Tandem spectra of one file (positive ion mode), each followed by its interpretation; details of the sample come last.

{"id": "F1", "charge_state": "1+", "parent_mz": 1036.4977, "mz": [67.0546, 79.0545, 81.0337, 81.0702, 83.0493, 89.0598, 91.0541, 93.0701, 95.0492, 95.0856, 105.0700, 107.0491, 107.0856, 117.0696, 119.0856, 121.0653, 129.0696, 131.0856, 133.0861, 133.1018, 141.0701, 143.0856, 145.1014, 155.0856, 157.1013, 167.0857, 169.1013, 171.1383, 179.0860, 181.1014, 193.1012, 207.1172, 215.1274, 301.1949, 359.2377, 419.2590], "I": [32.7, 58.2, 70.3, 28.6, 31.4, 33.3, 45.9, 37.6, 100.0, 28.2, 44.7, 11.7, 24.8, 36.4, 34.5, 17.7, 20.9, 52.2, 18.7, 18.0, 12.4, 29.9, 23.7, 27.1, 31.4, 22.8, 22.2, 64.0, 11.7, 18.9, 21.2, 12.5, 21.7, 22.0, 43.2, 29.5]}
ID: Small ions: 171.1383 C10H19O2+, 131.0856 C10H11+, 95.0492 C6H7O+, 81.0337 C5H5O+, 79.0545 C6H7+. tR 6.2 min.

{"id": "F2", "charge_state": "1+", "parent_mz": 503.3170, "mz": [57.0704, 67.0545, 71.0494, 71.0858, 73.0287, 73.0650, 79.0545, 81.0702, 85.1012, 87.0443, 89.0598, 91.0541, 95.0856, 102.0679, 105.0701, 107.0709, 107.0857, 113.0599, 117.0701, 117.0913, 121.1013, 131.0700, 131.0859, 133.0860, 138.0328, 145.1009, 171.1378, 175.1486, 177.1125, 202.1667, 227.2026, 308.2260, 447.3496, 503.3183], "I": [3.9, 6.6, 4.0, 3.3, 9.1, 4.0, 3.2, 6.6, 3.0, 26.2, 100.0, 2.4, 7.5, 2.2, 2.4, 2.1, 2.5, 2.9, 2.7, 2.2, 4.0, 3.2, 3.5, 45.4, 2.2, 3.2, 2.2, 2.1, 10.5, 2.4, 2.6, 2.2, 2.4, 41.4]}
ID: Small ions: 95.0856 C7H11+, 89.0598 C4H9O2+, 87.0443 C4H7O2+, 81.0702 C6H9+, 73.0287 C3H5O2+. Possible markers: 89.0598 (polyethylene glycol unit). tR 6.2 min.

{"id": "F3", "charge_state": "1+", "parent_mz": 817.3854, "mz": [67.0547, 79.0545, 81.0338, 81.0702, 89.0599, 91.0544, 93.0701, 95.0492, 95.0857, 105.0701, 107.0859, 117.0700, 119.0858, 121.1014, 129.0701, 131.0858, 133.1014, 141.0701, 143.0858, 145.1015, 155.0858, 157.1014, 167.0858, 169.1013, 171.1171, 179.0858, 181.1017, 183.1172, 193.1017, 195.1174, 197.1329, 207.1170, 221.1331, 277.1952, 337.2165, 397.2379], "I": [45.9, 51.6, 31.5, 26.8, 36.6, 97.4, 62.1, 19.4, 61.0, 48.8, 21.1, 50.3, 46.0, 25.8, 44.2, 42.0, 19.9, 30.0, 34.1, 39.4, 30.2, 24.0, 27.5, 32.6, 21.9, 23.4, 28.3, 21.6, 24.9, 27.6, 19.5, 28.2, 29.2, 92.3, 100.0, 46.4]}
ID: Small ions: 117.0700 C9H9+, 95.0857 C7H11+, 93.0701 C7H9+, 91.0544 C7H7+, 79.0545 C6H7+. Possible markers: 91.0544 (benzyl or tropylium). tR 6.1 min.

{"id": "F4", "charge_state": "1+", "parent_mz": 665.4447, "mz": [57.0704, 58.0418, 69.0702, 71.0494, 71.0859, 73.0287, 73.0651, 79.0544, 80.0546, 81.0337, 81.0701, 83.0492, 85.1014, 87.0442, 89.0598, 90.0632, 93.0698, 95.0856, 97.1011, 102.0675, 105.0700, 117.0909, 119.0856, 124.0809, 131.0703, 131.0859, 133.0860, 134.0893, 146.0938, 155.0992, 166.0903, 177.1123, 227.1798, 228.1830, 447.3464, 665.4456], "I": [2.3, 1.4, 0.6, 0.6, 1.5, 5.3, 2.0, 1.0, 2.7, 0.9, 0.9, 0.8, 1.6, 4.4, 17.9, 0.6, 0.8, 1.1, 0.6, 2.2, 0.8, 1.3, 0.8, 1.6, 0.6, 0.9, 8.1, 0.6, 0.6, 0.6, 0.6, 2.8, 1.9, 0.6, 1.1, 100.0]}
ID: C32H66NaO12+; most likely C32H66O12 as [M+Na]+. No structure assigned. Another ion of the same compound would help confirm this. (p = 0.90). tR 6.3 min.

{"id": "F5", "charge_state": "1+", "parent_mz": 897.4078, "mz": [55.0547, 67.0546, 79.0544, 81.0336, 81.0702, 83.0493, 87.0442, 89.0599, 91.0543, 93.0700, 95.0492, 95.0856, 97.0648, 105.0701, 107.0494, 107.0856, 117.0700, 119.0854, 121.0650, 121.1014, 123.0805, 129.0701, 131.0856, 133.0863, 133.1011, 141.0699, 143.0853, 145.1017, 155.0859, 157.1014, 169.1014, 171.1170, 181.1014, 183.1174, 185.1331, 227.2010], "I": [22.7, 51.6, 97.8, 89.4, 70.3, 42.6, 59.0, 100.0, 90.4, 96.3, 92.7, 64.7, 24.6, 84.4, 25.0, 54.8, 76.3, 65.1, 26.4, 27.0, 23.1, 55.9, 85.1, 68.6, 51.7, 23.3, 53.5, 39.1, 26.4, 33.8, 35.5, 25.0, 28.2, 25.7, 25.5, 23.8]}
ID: Small ions: 95.0492 C6H7O+, 93.0700 C7H9+, 91.0543 C7H7+, 89.0599 C4H9O2+, 79.0544 C6H7+. Possible markers: 91.0543 (benzyl or tropylium), 89.0599 (polyethylene glycol unit). tR 6.2 min.

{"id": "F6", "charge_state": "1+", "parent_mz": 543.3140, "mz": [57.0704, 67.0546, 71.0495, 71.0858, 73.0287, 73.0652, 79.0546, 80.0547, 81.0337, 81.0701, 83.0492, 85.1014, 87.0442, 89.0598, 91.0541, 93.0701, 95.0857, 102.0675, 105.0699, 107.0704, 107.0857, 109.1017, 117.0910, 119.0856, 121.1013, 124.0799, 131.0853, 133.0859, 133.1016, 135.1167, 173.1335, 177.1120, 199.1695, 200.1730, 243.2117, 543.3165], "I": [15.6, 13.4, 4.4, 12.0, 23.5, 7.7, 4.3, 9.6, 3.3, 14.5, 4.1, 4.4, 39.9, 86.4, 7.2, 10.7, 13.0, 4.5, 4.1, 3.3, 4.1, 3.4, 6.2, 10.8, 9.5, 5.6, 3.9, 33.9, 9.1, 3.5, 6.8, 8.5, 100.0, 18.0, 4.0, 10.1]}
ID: Ion formula probably C26H48NaO10+. Another ion of the same compound would help confirm this. (p = 0.59). tR 6.2 min.

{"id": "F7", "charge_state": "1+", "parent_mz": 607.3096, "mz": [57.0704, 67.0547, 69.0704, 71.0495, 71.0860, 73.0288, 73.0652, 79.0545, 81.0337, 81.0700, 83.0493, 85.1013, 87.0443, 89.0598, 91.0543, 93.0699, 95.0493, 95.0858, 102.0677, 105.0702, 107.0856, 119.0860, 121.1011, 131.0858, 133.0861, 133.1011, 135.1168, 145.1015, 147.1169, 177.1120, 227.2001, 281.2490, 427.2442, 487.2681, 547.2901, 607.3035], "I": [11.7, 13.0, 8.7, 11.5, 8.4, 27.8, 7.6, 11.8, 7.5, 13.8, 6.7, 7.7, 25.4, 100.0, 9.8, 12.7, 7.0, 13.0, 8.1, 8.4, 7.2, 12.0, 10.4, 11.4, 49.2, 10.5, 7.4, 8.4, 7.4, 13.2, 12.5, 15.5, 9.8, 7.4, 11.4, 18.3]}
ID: Mass differences fit C2H4O2 to 547.2901. Small ions: 89.0598 C4H9O2+, 87.0443 C4H7O2+, 81.0700 C6H9+, 73.0288 C3H5O2+, 67.0547 C5H7+. Possible markers: 89.0598 (polyethylene glycol unit). Ranked ion formulas (unconfirmed): C32H47O11+ (score 0.40, explains 91%). tR 6.2 min.

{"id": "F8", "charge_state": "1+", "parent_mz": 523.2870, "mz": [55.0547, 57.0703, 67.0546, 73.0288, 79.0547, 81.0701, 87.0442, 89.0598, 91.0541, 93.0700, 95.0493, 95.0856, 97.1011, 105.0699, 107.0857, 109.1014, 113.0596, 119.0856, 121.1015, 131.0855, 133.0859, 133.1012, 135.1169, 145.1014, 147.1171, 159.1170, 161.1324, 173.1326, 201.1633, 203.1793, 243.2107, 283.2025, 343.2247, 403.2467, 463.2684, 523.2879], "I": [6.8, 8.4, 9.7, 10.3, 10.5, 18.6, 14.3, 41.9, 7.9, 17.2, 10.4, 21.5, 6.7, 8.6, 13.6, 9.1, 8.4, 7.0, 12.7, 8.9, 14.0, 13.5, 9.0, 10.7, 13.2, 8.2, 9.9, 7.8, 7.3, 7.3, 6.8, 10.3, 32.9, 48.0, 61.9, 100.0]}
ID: Mass differences fit C6H12O6 to 343.2247. C26H44NaO9+; most likely C26H44O9 as [M+Na]+. No structure assigned. (p = 0.87). tR 6.2 min.

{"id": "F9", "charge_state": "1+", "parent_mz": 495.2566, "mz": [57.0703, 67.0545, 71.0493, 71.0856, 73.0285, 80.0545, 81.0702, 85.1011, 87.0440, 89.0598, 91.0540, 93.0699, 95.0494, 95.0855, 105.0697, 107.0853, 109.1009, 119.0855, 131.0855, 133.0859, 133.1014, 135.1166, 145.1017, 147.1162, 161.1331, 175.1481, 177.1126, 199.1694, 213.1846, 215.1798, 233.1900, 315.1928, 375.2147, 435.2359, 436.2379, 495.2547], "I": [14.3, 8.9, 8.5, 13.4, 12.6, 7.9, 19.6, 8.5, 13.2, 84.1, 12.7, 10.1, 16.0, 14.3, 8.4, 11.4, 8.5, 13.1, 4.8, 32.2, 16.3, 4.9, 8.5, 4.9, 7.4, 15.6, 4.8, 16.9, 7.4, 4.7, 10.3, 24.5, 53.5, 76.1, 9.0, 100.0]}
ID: Mass differences fit C2H4O2 to 435.2359, C6H12O6 to 315.1928. Assigned ions: 435.2359 C22H36NaO7+, 375.2147 C20H32NaO5+, 315.1928 C18H28NaO3+, 89.0598 C4H9O2+. C24H40NaO9+; most likely C24H40O9 as [M+Na]+. No structure assigned. (p = 0.79). tR 6.2 min.

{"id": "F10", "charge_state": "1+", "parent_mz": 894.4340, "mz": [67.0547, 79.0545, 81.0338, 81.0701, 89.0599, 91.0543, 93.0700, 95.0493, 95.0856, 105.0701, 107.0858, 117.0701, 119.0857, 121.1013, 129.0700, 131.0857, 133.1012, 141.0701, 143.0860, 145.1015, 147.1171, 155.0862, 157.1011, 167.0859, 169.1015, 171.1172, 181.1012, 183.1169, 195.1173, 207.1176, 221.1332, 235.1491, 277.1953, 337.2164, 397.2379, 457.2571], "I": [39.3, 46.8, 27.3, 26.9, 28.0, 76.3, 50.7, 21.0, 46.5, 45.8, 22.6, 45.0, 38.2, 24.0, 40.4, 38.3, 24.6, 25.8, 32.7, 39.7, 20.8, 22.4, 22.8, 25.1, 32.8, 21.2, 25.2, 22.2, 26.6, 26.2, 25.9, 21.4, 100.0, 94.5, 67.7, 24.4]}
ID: Small ions: 105.0701 C8H9+, 95.0856 C7H11+, 93.0700 C7H9+, 91.0543 C7H7+, 79.0545 C6H7+. Possible markers: 91.0543 (benzyl or tropylium). tR 6.1 min.

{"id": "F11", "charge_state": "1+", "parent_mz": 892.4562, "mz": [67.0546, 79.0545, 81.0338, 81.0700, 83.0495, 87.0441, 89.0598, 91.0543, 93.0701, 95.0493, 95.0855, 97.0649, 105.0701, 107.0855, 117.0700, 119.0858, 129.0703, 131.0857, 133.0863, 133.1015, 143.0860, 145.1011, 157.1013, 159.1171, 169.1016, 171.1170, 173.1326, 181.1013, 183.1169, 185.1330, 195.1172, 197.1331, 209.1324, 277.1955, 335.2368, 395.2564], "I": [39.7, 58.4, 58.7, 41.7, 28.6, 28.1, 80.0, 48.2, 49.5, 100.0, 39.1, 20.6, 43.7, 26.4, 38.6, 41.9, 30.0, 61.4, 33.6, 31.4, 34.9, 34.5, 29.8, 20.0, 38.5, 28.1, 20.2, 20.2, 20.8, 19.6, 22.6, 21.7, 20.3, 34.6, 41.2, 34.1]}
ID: Small ions: 131.0857 C10H11+, 95.0493 C6H7O+, 89.0598 C4H9O2+, 81.0338 C5H5O+, 79.0545 C6H7+. Possible markers: 89.0598 (polyethylene glycol unit). tR 6.2 min.

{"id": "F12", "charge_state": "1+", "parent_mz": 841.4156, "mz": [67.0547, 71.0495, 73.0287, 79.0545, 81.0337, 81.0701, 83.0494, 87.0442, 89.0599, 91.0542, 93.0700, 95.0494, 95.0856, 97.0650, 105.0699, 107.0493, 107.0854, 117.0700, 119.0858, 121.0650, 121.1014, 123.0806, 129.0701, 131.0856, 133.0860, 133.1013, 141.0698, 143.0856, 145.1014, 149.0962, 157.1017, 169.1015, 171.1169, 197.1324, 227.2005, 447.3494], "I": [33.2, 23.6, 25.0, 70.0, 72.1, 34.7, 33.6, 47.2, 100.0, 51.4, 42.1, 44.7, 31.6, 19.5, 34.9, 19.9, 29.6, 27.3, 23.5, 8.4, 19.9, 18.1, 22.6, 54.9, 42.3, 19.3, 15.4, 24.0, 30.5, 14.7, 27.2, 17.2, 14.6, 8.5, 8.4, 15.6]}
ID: Small ions: 131.0856 C10H11+, 91.0542 C7H7+, 89.0599 C4H9O2+, 81.0337 C5H5O+, 79.0545 C6H7+. Possible markers: 91.0542 (benzyl or tropylium), 89.0599 (polyethylene glycol unit). tR 6.2 min.

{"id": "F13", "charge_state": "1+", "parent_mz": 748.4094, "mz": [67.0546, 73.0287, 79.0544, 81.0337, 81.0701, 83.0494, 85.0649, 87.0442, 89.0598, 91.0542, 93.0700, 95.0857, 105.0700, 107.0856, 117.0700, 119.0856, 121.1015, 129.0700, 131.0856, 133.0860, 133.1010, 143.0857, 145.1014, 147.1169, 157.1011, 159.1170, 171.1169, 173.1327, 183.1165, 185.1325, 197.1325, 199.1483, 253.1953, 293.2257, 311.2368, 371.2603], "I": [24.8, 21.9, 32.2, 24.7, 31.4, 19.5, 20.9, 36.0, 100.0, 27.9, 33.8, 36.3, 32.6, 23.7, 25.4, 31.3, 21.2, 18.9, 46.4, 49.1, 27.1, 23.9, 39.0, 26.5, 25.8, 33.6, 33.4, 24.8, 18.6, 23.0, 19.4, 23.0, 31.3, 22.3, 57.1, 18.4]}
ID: Fragments: 311.2368 C22H31O+, 145.1014 C11H13+, 131.0856 C10H11+, 89.0598 C4H9O2+. C36H62NO15+; most likely C36H58O15 as [M+NH4]+. No structure assigned. (p = 0.79). tR 6.2 min.

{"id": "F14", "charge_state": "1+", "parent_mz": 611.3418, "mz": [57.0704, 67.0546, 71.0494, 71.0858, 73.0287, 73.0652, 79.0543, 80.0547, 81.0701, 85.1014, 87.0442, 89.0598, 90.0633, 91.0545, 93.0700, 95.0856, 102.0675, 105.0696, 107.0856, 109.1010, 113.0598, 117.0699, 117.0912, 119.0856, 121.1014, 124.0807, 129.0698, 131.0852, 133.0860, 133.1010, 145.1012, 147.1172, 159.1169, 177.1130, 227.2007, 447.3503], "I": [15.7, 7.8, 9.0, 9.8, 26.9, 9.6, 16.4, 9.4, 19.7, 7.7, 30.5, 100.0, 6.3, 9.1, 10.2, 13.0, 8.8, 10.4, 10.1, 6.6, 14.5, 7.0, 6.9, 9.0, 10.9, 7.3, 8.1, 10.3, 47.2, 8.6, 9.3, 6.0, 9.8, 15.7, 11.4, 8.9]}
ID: Ranked ion formulas (unconfirmed): C32H51O11+ (score 0.70, explains 96%). Top candidate: [M+H]+ of C32H50O11. Under C32H51O11+: assigned ions: 89.0598 C4H9O2+, 87.0442 C4H7O2+, 73.0287 C3H5O2+. tR 6.2 min.

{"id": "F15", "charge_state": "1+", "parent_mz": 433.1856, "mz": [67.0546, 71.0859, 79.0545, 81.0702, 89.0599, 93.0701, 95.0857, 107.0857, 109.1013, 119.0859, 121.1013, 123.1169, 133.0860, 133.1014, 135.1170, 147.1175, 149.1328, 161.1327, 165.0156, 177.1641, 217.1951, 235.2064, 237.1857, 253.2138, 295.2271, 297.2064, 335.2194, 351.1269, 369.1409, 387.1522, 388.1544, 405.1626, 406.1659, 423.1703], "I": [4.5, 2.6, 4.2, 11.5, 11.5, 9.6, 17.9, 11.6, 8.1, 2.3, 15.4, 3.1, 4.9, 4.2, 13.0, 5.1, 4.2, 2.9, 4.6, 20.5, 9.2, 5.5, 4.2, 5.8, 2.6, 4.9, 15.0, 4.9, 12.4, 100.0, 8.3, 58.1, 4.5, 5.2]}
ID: Ion formula probably C23H29O8+. The call may need more than this one scan. Some main peaks are unassigned, so the spectrum may be mixed. tR 6.1 min.

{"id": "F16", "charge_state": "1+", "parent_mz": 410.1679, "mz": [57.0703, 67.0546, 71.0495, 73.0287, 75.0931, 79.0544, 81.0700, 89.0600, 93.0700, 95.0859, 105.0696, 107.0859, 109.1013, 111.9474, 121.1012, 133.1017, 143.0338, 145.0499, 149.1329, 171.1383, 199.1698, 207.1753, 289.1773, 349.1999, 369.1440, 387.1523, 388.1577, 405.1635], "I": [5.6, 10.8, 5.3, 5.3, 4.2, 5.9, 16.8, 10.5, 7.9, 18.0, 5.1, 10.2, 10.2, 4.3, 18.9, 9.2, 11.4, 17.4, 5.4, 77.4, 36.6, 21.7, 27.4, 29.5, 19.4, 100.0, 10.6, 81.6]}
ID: Small ions: 171.1383 C10H19O2+, 145.0499 C6H9O4+, 121.1012 C9H13+, 95.0859 C7H11+, 81.0700 C6H9+. tR 6.1 min.

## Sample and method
Source: Homo sapiens
Mass spectrometer: Q Exactive
Study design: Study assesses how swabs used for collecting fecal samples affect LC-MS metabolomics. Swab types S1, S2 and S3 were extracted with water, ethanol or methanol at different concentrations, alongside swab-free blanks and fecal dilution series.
Extract: 50% methanol
Material: feces
Method: C18 RP-UHPLC Q Exactive positive
Swab type: S1
Title: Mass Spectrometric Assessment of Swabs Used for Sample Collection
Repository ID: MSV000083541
